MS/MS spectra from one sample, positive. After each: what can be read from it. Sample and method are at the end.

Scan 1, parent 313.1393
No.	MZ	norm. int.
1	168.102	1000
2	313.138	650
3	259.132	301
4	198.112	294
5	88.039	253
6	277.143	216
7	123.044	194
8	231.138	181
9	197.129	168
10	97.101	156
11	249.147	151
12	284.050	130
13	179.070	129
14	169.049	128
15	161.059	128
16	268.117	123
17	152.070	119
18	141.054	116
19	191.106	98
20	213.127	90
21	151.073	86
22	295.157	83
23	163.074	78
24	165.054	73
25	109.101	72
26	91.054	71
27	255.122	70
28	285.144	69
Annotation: Likely formula C14H20N2O6 ([M+H]+, ion C14H21N2O6+). This scan alone may not settle the call. Retention 2.9 min.
Fragment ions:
- m/z 88.039 C3H6NO2+
- m/z 91.054 C7H7+
- m/z 97.101 C7H13+
- m/z 109.101 C8H13+
- m/z 123.044 C7H7O2+
- m/z 141.054 C7H9O3+
- m/z 152.070 C8H10NO2+
- m/z 161.059 C10H9O2+
- m/z 163.074 C10H11O2+
- m/z 165.054 C9H9O3+
- m/z 168.102 C9H14NO2+
- m/z 169.049 C8H9O4+
- m/z 179.070 C10H11O3+
- m/z 191.106 C12H15O2+
- m/z 197.129 C10H17N2O2+
- m/z 198.112 C10H16NO3+
- m/z 255.122 C13H19O5+ loss of CH2N2O
- m/z 268.117 C13H18NO5+ loss of CH3NO
- m/z 285.144 C13H21N2O5+ loss of CO
- m/z 313.138 precursor

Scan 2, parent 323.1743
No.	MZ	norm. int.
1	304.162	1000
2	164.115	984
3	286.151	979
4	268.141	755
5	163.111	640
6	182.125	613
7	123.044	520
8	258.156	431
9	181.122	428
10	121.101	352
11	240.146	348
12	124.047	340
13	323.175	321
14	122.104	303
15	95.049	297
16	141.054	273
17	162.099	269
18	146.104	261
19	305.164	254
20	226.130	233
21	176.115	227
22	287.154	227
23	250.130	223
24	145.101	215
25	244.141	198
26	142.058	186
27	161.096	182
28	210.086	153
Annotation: Low-mass fragments fit 163.111 C11H15O+, 145.101 C11H13+, 123.044 C7H7O2+, 95.049 C6H7O+. Retention 3.9 min.

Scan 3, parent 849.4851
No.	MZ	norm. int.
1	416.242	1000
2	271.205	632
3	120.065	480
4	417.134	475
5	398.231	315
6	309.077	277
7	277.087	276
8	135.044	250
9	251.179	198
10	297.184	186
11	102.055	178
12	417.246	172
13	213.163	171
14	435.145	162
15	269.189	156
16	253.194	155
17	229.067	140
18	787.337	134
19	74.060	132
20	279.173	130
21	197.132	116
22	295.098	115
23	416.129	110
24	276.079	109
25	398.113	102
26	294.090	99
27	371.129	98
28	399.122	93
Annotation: Low-mass fragments fit 120.065 C4H10NO3+, 102.055 C4H8NO2+, 74.060 C3H8NO+. Retention 5.4 min.

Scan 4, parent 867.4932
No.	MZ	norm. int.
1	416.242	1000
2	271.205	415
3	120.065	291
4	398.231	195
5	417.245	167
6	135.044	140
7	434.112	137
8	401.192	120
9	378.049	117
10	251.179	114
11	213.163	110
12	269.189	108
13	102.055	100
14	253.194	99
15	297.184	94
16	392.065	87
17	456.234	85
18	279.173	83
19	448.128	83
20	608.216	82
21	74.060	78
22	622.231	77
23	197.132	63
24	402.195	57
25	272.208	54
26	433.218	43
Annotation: Low-mass fragments fit 120.065 C4H10NO3+, 102.055 C4H8NO2+, 74.060 C3H8NO+. Retention 5.4 min.

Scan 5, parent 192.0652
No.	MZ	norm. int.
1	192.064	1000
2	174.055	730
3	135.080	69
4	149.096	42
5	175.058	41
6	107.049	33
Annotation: The ion is C10H10NO3+. This scan alone may not settle the call. Retention 5.5 min.
Fragment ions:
- m/z 107.049 C7H7O+ loss of C3H3NO2
- m/z 174.055 C10H8NO2+ loss of H2O
- m/z 192.064 precursor

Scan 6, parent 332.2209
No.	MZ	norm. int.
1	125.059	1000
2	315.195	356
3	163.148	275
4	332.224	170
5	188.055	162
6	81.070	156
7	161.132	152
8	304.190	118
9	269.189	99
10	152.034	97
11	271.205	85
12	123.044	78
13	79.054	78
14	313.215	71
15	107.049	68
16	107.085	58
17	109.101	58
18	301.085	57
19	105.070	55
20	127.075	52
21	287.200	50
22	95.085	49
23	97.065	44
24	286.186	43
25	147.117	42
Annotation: The ion is C20H30NO3+. This scan alone may not settle the call. Retention 5.6 min.
Fragment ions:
- m/z 79.054 C6H7+
- m/z 81.070 C6H9+
- m/z 95.085 C7H11+
- m/z 97.065 C6H9O+
- m/z 105.070 C8H9+
- m/z 107.049 C7H7O+
- m/z 107.085 C8H11+
- m/z 109.101 C8H13+
- m/z 123.044 C7H7O2+
- m/z 125.059 C7H9O2+
- m/z 127.075 C7H11O2+
- m/z 147.117 C11H15+
- m/z 152.034 C7H6NO3+
- m/z 161.132 C12H17+
- m/z 163.148 C12H19+
- m/z 269.189 C19H25O+ loss of CH5NO2
- m/z 271.205 C19H27O+ loss of CH3NO2
- m/z 287.200 C19H27O2+ loss of CH3NO
- m/z 304.190 C18H26NO3+ loss of C2H4
- m/z 315.195 C20H27O3+ loss of NH3
- m/z 332.224 precursor

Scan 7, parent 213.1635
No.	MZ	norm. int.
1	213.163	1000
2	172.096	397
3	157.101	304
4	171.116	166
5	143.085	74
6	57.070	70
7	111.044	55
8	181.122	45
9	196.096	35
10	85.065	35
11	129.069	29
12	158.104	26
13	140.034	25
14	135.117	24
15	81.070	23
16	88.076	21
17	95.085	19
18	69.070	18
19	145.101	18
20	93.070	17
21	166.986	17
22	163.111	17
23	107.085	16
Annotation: The ion is C16H21+. Retention 5.9 min.
Fragment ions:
- m/z 57.070 C4H9+
- m/z 69.070 C5H9+
- m/z 81.070 C6H9+
- m/z 93.070 C7H9+
- m/z 95.085 C7H11+
- m/z 107.085 C8H11+
- m/z 129.069 C10H9+ loss of C6H12
- m/z 135.117 C10H15+ loss of C6H6
- m/z 143.085 C11H11+ loss of C5H10
- m/z 145.101 C11H13+ loss of C5H8
- m/z 157.101 C12H13+ loss of C4H8
- m/z 171.116 C13H15+ loss of C3H6
- m/z 213.163 precursor

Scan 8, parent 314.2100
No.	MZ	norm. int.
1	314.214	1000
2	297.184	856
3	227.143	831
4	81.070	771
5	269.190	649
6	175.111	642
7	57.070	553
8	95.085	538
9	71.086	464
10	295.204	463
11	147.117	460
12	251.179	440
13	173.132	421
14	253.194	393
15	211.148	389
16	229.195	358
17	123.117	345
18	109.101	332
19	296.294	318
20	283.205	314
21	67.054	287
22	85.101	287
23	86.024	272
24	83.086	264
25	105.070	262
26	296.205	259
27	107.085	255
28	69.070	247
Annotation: Losses from the precursor: NH3 to 297.184, CH3NO to 269.190. Candidate ion formulas, none certain: C20H28NO2+ (91% of fragment height). Under C20H28NO2+: peaks explained: 297.184 C20H25O2+, 269.190 C19H25O+, 253.194 C19H25+, 251.179 C19H23+, 229.195 C17H25+, 227.143 C16H19O+, 211.148 C16H19+, 175.111 C12H15O+, 173.132 C13H17+, 147.117 C11H15+, 123.117 C9H15+, 109.101 C8H13+, 107.085 C8H11+, 105.070 C8H9+, 95.085 C7H11+, 86.024 C3H4NO2+, 85.101 C6H13+, 83.086 C6H11+, 81.070 C6H9+, 71.086 C5H11+, 69.070 C5H9+, 67.054 C5H7+, 57.070 C4H9+. Retention 6.3 min.

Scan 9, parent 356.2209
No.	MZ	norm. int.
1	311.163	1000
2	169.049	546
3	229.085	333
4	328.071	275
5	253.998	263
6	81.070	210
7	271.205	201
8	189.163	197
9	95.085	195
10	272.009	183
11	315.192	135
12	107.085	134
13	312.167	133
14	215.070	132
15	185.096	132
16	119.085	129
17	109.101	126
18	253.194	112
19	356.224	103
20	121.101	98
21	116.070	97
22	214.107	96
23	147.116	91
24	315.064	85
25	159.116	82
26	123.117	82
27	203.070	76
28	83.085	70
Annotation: Losses from the precursor: C2H7N to 311.163. Low-mass fragments fit 159.116 C12H15+, 147.116 C11H15+, 123.117 C9H15+, 119.085 C9H11+, 116.070 C5H10NO2+, 109.101 C8H13+, 107.085 C8H11+, 95.085 C7H11+, 83.085 C6H11+, 81.070 C6H9+. Retention 6.7 min.

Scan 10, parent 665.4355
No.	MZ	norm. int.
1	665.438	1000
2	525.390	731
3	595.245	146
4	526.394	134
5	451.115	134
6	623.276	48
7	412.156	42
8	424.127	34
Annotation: Tentative composition C39H62NaO7+. Another ion of the same compound would help confirm this. Retention 7.5 min.
Fragment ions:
- m/z 525.390 C32H54NaO4+
- m/z 665.438 precursor

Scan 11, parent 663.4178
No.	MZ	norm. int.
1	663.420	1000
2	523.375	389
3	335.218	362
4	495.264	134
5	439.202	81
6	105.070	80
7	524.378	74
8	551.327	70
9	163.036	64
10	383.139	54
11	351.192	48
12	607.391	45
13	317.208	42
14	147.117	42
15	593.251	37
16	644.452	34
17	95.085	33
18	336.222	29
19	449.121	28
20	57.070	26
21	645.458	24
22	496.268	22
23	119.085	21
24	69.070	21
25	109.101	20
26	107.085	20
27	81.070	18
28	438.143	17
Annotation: Low-mass fragments fit 147.117 C11H15+, 119.085 C9H11+, 109.101 C8H13+, 107.085 C8H11+, 105.070 C8H9+, 95.085 C7H11+, 69.070 C5H9+, 57.070 C4H9+. Retention 8.0 min.

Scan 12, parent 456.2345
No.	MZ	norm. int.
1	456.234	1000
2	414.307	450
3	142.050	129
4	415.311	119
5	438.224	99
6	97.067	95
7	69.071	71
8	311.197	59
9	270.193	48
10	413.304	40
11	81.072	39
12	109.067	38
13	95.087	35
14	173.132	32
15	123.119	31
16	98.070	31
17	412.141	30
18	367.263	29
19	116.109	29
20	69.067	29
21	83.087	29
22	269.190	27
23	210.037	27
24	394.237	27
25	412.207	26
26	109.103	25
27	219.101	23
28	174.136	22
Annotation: Likely formula C24H35NO6 ([M+Na]+, ion C24H35NNaO6+). Retention 8.4 min.

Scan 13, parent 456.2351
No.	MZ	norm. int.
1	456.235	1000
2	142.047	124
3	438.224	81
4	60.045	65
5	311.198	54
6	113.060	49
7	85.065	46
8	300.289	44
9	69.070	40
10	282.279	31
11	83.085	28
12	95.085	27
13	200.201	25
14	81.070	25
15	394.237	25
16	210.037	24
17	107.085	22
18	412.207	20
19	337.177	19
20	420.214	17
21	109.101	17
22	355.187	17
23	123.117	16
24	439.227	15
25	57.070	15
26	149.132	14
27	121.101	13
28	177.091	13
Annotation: Tentative composition C26H34NO6+. This scan alone may not settle the call. Retention 9.0 min.
Fragment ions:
- m/z 57.070 C4H9+
- m/z 60.045 C2H6NO+
- m/z 69.070 C5H9+
- m/z 81.070 C6H9+
- m/z 83.085 C6H11+
- m/z 85.065 C5H9O+
- m/z 95.085 C7H11+
- m/z 107.085 C8H11+
- m/z 109.101 C8H13+
- m/z 113.060 C6H9O2+
- m/z 123.117 C9H15+
- m/z 149.132 C11H17+
- m/z 177.091 C11H13O2+
- m/z 200.201 C12H26NO+
- m/z 394.237 C25H32NO3+ loss of CH2O3
- m/z 456.235 precursor

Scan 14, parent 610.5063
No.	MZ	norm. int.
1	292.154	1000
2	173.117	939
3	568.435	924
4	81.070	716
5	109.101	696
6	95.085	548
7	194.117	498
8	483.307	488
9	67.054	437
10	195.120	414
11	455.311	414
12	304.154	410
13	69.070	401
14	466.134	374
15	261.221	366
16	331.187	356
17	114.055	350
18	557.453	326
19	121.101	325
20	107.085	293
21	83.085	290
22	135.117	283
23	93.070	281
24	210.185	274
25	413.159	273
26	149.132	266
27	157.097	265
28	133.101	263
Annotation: Low-mass fragments fit 173.117 C9H17O3+, 157.097 C7H13N2O2+, 149.132 C11H17+, 135.117 C10H15+, 133.101 C10H13+, 114.055 C5H8NO2+, 109.101 C8H13+, 107.085 C8H11+, 95.085 C7H11+, 93.070 C7H9+, 83.085 C6H11+, 81.070 C6H9+, 69.070 C5H9+, 67.054 C5H7+. Retention 9.4 min.

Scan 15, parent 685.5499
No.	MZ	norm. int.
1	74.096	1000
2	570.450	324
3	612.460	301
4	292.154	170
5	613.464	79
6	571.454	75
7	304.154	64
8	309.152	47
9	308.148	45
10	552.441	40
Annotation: Low-mass fragments fit 74.096 C4H12N+. Candidate ion formulas, none certain: C42H73N2O5+ (78% of fragment height). Retention 9.7 min.

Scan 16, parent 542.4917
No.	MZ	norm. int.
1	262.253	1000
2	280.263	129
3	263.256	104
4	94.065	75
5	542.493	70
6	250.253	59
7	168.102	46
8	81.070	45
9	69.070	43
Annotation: Tentatively the lipid Cer 36:4;O2 (C36H65NO3, [M+H-H2O]+). Retention 10.1 min.
Fragment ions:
- m/z 69.070 C5H9+
- m/z 81.070 C6H9+
- m/z 94.065 C6H8N+
- m/z 168.102 C9H14NO2+
- m/z 250.253 C17H32N+
- m/z 262.253 C18H32N+
- m/z 280.263 C18H34NO+
- m/z 542.493 precursor

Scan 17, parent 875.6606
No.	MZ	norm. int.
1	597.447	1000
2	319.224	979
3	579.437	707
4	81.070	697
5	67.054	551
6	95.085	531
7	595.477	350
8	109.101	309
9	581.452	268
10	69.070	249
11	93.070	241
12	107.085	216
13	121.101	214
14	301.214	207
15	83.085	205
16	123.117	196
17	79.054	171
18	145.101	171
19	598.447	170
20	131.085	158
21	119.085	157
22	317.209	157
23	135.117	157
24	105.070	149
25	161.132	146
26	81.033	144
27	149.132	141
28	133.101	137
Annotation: Low-mass fragments fit 161.132 C12H17+, 149.132 C11H17+, 145.101 C11H13+, 135.117 C10H15+, 133.101 C10H13+, 131.085 C10H11+, 123.117 C9H15+, 119.085 C9H11+, 109.101 C8H13+, 107.085 C8H11+, 105.070 C8H9+, 95.085 C7H11+, 93.070 C7H9+, 83.085 C6H11+, 81.070 C6H9+, 81.033 C5H5O+, 79.054 C6H7+, 69.070 C5H9+, 67.054 C5H7+. Retention 12.1 min.

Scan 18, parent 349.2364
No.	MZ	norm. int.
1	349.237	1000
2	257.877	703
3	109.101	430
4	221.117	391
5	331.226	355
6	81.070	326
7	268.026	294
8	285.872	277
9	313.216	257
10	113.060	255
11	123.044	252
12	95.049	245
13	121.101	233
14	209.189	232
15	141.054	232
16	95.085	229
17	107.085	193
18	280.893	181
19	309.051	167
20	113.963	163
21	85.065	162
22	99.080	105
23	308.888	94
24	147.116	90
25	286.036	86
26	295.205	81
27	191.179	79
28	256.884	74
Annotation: The ion is C21H33O4+. Retention 12.4 min.
Fragment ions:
- m/z 81.070 C6H9+
- m/z 85.065 C5H9O+
- m/z 95.049 C6H7O+
- m/z 95.085 C7H11+
- m/z 99.080 C6H11O+
- m/z 107.085 C8H11+
- m/z 109.101 C8H13+
- m/z 113.060 C6H9O2+
- m/z 123.044 C7H7O2+
- m/z 141.054 C7H9O3+
- m/z 147.116 C11H15+
- m/z 191.179 C14H23+
- m/z 209.189 C14H25O+
- m/z 221.117 C13H17O3+
- m/z 295.205 C21H27O+ loss of 3 H2O
- m/z 313.216 C21H29O2+ loss of 2 H2O
- m/z 331.226 C21H31O3+ loss of H2O
- m/z 349.237 precursor
Chance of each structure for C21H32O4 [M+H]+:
- Alfadolone, CC12CC(=O)C3C(CCC4CC(O)CCC43C)C1CCC2C(=O)CO: 0.25
- CC(=O)C1(O)CCC2C3CCC4CC(O)CCC4(C)C3C(=O)CC21C: 0.17
- ACTG-toxin A, CC(C)=CCCC(C)C1=CCC(C)(O)C1CC1=C(O)C(O)CCC1=O: 0.12
- Tricycloalternarene I, CC(C)=CCCC(C)(O)C1CCC2(C)OC3=C(CC12)C(=O)C(O)CC3: 0.08
- not listed: 0.38

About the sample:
Organism: Alternaria
Mass spectrometer: Q Exactive
Sample: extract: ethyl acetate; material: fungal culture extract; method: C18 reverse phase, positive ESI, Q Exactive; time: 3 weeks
Dataset: Chemical and Genetic Fungal Diversity
Keywords: LCMS, ALTERNARIA
